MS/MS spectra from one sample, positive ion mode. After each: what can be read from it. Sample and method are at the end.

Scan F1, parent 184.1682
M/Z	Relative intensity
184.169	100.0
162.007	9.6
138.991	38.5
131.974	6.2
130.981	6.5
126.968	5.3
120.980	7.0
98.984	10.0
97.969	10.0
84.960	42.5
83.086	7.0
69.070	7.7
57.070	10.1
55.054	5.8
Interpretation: Best ion formula, uncertain: C11H22NO+. Elutes at 6.8 min.

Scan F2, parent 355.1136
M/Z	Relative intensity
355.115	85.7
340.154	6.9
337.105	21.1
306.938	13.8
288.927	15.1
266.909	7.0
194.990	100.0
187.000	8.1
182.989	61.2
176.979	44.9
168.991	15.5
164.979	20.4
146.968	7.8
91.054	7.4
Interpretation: Mass differences fit H2O to 337.105. Best ion formula, uncertain: C18H20NaO6+. Elutes at 6.8 min.

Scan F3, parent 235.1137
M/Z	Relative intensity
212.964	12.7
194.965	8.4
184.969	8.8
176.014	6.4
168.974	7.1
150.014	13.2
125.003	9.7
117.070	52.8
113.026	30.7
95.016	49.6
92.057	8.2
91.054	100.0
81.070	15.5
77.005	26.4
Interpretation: Best ion formula, uncertain: C14H19OS+. Elutes at 6.8 min.

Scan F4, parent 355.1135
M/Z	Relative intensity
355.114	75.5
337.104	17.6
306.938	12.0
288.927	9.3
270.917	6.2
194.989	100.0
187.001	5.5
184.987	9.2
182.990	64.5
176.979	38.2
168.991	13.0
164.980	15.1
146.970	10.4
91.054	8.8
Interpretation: Mass differences fit H2O to 337.104. C18H20NaO6+; most likely C18H20O6 as [M+Na]+. No structure assigned. Elutes at 7.0 min.

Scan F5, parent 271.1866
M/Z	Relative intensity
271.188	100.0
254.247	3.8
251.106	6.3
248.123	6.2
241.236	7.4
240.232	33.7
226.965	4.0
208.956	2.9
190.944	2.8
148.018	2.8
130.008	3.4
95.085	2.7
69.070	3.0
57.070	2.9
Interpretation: Small ions: 69.070 C5H9+, 57.070 C4H9+. No confident formula. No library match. Elutes at 7.1 min.

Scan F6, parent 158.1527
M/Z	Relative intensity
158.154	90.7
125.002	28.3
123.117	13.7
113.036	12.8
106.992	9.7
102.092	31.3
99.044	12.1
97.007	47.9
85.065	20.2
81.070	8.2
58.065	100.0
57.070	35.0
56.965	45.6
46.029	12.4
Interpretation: Mass differences fit H2O + NH3 to 123.117, C4H8 to 102.092. C9H20NO+; most likely C9H19NO as [M+H]+. No structure assigned. A better scan would help confirm this. Elutes at 7.3 min.
Possible structures for C9H19NO [M+H]+ (probability): 27% 2,2,6,6-Tetramethyl-4-piperidinol, CC1(C)CC(O)CC(C)(C)N1; 73% something else

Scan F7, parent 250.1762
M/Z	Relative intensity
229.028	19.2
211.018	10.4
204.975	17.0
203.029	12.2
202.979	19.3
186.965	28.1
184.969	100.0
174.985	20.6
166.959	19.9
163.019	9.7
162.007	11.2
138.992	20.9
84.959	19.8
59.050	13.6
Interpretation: The ion is C13H25NNaO2+. This ion alone may not settle the call. Some main peaks are unassigned, so the spectrum may be mixed. Elutes at 7.3 min.

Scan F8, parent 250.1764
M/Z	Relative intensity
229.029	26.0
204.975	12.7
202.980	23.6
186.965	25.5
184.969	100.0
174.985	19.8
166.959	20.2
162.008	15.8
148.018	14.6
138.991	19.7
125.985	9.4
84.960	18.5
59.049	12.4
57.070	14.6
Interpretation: The ion is C13H25NNaO2+. This ion alone may not settle the call. Some main peaks are unassigned, so the spectrum may be mixed. Elutes at 7.4 min.

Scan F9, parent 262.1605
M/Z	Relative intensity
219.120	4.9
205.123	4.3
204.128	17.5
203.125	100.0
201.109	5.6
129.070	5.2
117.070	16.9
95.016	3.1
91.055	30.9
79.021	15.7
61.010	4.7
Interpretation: Small ions: 129.070 C10H9+, 117.070 C9H9+, 91.055 C7H7+. Often a marker: 91.055 (benzyl or tropylium); isomers are possible. No confident formula. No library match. Elutes at 7.8 min.

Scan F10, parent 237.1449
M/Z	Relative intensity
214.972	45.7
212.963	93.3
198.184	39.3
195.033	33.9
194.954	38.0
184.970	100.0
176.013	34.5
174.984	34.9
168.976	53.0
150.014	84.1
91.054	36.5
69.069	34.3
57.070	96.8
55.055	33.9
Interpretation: Best ion formula, uncertain: C12H22NaO3+. The call may need more than this one scan. Some main peaks are unassigned, so the spectrum may be mixed. Elutes at 8.1 min.

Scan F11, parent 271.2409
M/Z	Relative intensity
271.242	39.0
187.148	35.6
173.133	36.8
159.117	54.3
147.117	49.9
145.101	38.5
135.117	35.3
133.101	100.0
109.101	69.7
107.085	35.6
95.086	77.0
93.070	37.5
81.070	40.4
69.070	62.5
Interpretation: The ion is C20H31+. A better scan would help confirm this. Elutes at 8.2 min.

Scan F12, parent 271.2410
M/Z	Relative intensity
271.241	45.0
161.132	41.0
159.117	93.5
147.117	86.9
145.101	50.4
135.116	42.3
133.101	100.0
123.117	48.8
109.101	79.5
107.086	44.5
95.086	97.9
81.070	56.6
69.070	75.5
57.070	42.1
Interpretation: The ion is C20H31+. A better scan would help confirm this. Elutes at 8.3 min.

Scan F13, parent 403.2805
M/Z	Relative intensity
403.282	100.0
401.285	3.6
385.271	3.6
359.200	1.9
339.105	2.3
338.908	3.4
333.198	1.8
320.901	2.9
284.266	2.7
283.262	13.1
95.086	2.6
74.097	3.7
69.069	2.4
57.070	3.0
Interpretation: Mass differences fit H2O to 385.271. Small ions: 95.086 C7H11+, 74.097 C4H12N+, 69.069 C5H9+, 57.070 C4H9+. Ranked ion formulas (unconfirmed): C20H39N2O6+ (46% of fragment height). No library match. Elutes at 8.3 min.

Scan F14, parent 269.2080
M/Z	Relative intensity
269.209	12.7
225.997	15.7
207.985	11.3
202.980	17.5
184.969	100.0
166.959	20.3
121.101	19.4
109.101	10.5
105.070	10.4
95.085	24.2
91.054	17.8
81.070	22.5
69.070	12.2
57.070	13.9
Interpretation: Small ions: 69.070 C5H9+, 57.070 C4H9+. No confident formula. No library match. Elutes at 8.4 min.

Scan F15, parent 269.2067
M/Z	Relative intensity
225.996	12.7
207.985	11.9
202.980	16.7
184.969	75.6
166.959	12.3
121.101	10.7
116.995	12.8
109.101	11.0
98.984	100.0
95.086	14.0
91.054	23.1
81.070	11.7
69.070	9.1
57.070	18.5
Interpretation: Small ions: 95.086 C7H11+, 69.070 C5H9+, 57.070 C4H9+. No confident formula. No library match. Elutes at 8.4 min.

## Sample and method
Organism or sample type: Taonia atomaria
MS platform: LCMS-qTOF
Preparation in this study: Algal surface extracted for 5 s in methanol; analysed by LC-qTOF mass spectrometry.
Material: algal surface extract
Extract: methanol, 5 s surface dip
Project: Taonia atomaria EMPREINTES project
